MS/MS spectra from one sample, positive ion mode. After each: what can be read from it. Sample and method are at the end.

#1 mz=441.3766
{{121.104, 4} / {123.118, 2} C9H15+ / {135.082, 2} C9H11O+ / {135.116, 5} C10H15+ / {163.148, 1} C12H19+ / {177.128, 1} C12H17O+ / {177.168, 2} / {187.147, 2} C14H19+ / {189.166, 3} C14H21+ / {191.182, 4} C14H23+ / {233.192, 2} C16H25O+ / {235.171, 3} C15H23O2+ / {243.217, 2} / {257.228, 2} C19H29+ / {287.242, 8} / {288.237, 2} / {423.366, 4} C30H47O+ (loss of H2O) / {438.345, 5} / {438.510, 3} / {439.358, 2} / {439.508, 2} / {441.378, 100} C30H49O2+ (precursor)}
Assignment: Ion C30H49O2+, likely [M+H]+ of C30H48O2; structure open. A better scan would help confirm this. Confidence 0.71. Elutes at 532 s.
Possible structures for C30H48O2 [M+H]+ (probability): 11-oxo-alpha-amyrin, CC1CCC2(C)CCC3(C)C(=CC(=O)C4C5(C)CCC(O)C(C)(C)C5CCC43C)C2C1C (0.12); 11-oxo-beta-amyrin, CC1(C)CCC2(C)CCC3(C)C(=CC(=O)C4C5(C)CCC(O)C(C)(C)C5CCC43C)C2C1 (0.10); not listed (0.78)

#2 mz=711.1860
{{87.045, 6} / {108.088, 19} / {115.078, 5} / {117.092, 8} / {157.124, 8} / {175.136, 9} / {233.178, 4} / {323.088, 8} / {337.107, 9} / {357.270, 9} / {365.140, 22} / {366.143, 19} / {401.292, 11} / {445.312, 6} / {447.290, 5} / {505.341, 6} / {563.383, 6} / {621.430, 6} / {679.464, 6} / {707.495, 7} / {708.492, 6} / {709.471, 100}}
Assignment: Fragments with one fitting formula: 157.124 C9H17O2+, 87.045 C4H7O2+. Elutes at 539 s.

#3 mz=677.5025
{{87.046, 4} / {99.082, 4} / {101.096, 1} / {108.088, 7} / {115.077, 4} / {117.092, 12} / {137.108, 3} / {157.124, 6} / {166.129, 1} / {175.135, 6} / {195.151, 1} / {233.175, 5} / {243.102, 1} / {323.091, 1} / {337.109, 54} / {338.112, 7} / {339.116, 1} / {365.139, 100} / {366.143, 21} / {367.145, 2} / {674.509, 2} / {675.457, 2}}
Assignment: Ion formula probably C37H70N2NaO7+. A better scan would help confirm this. Elutes at 540 s.

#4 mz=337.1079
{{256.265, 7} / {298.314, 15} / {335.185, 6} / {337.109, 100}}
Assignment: Ion formula probably C18H18NaO5+. A better scan would help confirm this. Elutes at 544 s.

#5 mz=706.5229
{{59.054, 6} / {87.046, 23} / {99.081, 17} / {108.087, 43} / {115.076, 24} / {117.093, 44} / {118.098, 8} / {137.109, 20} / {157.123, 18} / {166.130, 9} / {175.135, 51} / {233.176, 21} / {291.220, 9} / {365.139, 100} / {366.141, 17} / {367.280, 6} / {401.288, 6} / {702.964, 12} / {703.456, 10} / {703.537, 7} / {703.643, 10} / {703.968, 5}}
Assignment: Ion formula probably C41H73NO6P+. Another ion of the same compound would help confirm this. Elutes at 550 s.

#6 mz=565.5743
{{281.299, 15} / {282.282, 100} C18H36NO+ / {283.287, 18} / {299.310, 30} / {300.314, 6} / {309.332, 20} / {310.314, 99} C20H40NO+ / {311.318, 28} / {312.318, 5} / {327.341, 41} C20H43N2O+ / {328.343, 10} / {565.573, 10} C36H73N2O2+ (precursor)}
Assignment: Tentatively N-[2-(hexadecanoylamino)ethyl]octadecanamide, CCCCCCCCCCCCCCCCCC(=O)NCCNC(=O)CCCCCCCCCCCCCCC or a related isomer (C36H72N2O2, [M+H]+). A better scan would help confirm this. Confidence 0.62. Elutes at 552 s.
Possible structures for C36H72N2O2 [M+H]+ (probability): N-[2-(hexadecanoylamino)ethyl]octadecanamide, CCCCCCCCCCCCCCCCCC(=O)NCCNC(=O)CCCCCCCCCCCCCCC (0.62); not listed (0.38)

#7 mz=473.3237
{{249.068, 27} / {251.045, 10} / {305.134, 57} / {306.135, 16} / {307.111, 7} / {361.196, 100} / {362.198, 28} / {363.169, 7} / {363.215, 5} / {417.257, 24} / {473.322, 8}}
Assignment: Neutral losses: C4H8 to 417.257. Tentative formulas, best first: C24H45N2O7+, score 0.30. Elutes at 556 s.

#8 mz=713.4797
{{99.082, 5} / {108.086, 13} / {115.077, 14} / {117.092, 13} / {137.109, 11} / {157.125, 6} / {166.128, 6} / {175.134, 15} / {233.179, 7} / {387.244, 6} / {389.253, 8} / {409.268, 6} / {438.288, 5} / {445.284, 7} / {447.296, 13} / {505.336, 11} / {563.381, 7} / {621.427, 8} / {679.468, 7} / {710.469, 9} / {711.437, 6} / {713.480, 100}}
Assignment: Fragments with one fitting formula: 137.109 C8H13N2+. Elutes at 560 s.

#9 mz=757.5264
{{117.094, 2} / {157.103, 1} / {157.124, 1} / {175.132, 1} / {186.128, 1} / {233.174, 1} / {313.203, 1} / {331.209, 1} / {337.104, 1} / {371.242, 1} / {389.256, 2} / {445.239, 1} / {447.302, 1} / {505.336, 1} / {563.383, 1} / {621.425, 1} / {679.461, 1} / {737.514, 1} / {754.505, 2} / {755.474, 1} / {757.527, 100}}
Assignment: Ion formula probably C42H75N2NaO6P+. Another ion of the same compound would help confirm this. Elutes at 561 s.

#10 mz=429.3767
{{81.071, 5} C6H9+ / {95.086, 12} C7H11+ / {107.086, 4} C8H11+ / {109.102, 10} C8H13+ / {123.118, 6} C9H15+ / {135.081, 5} C9H11O+ / {135.118, 7} C10H15+ / {145.099, 6} / {147.116, 9} C11H15+ / {157.101, 6} C12H13+ / {159.120, 5} / {163.113, 5} C11H15O+ / {175.113, 9} C12H15O+ / {187.152, 5} / {189.133, 4} / {201.128, 6} C14H17O+ / {257.193, 4} C18H25O+ / {393.351, 8} C29H45+ (loss of 2 H2O) / {411.367, 13} C29H47O+ (loss of H2O) / {412.367, 12} / {427.316, 6} / {429.376, 100} C29H49O2+ (precursor)}
Assignment: Ion C29H49O2+, likely [M+H]+ of C29H48O2; structure open. Confidence 0.79. Elutes at 562 s.
Possible structures for C29H48O2 [M+H]+ (probability): CCC(CCC(C)C1CCC2C3C(=O)C=C4CC(O)CCC4(C)C3CCC12C)C(C)C (0.16); 1alpha-Hydroxyvitamin D5, C=C1C(=CC=C2CCCC3(C)C2CCC3C(C)CCC(CC)C(C)C)CC(O)CC1O (0.09); Stigmastane-3,6-dione, CCC(CCC(C)C1CCC2C3CC(=O)C4CC(=O)CCC4(C)C3CCC12C)C(C)C (0.05); CCC(CCC(C)C1CCC2C3C(C=O)=C4CC(O)CCC4(C)C3CCC12C)C(C)C (0.04); not listed (0.66)

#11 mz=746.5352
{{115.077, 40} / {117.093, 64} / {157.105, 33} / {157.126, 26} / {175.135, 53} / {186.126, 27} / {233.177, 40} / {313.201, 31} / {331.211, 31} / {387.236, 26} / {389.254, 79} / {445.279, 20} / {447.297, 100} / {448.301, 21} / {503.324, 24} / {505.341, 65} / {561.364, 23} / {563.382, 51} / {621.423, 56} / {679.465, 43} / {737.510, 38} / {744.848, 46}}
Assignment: Fragments with one fitting formula: 117.093 C6H13O2+. Elutes at 564 s.

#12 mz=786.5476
{{117.093, 2} C6H13O2+ / {157.104, 1} / {175.135, 1} C9H19O3+ / {215.147, 1} / {233.181, 1} / {337.106, 1} / {389.256, 1} / {390.253, 1} / {447.298, 1} / {505.340, 2} / {563.384, 2} / {564.387, 1} / {621.422, 1} / {737.500, 1} / {786.546, 100} C44H78NNaO7P+ (precursor)}
Assignment: Tentatively the lipid PC O-36:6 (C44H78NO7P, [M+Na]+). Another ion of the same compound would help confirm this. Confidence 0.65. Elutes at 574 s.

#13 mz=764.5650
{{87.045, 33} C4H7O2+ / {99.082, 17} C6H11O+ / {101.062, 6} C5H9O2+ / {101.096, 8} C6H13O+ / {108.087, 70} / {115.076, 42} C6H11O2+ / {117.093, 100} C6H13O2+ / {137.109, 33} / {157.124, 40} C9H17O2+ / {158.123, 6} / {166.130, 22} / {175.134, 69} C9H19O3+ / {176.138, 11} / {195.148, 6} / {233.174, 30} C12H25O4+ / {251.183, 8} / {291.217, 12} / {309.231, 7} / {337.105, 7} / {367.276, 14} / {425.317, 12} C25H46O3P+ / {483.364, 7}}
Assignment: Ion formula probably C44H79NO7P+. A better scan would help confirm this. Confidence 0.68. Elutes at 574 s.

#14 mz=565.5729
{{281.298, 16} C18H37N2+ / {282.281, 100} C18H36NO+ / {283.285, 14} / {299.307, 31} C18H39N2O+ / {300.312, 5} / {309.330, 11} C20H41N2+ / {310.316, 86} / {311.315, 29} / {327.341, 32} C20H43N2O+ / {563.382, 6} / {565.566, 5} C36H73N2O2+ (precursor)}
Assignment: Tentatively N-[2-(hexadecanoylamino)ethyl]octadecanamide, CCCCCCCCCCCCCCCCCC(=O)NCCNC(=O)CCCCCCCCCCCCCCC or a related isomer (C36H72N2O2, [M+H]+). A better scan would help confirm this. Confidence 0.62. Elutes at 578 s.
Possible structures for C36H72N2O2 [M+H]+ (probability): N-[2-(hexadecanoylamino)ethyl]octadecanamide, CCCCCCCCCCCCCCCCCC(=O)NCCNC(=O)CCCCCCCCCCCCCCC (0.62); not listed (0.38)

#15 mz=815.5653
{{117.092, 1} C6H13O2+ / {157.106, 1} / {175.135, 1} C9H19O3+ / {186.126, 1} / {215.156, 1} / {337.105, 2} / {389.256, 2} / {390.260, 1} / {445.280, 1} / {447.287, 1} / {505.341, 1} / {513.180, 1} / {563.381, 1} / {679.467, 1} / {738.493, 1} / {795.542, 1} / {815.567, 100} C46H81NaO8P+ (precursor)}
Assignment: Ion formula probably C46H81NaO8P+. Another ion of the same compound would help confirm this. Confidence 0.58. Elutes at 586 s.

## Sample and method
Sample origin: Homo sapiens
MS platform: maXis
Preparation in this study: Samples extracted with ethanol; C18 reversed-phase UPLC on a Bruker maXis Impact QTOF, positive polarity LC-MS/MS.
Clinical group: healthy late preterm infant
Material: skin swab
Method: C18 RP-UPLC maXis Impact positive mode
Accession: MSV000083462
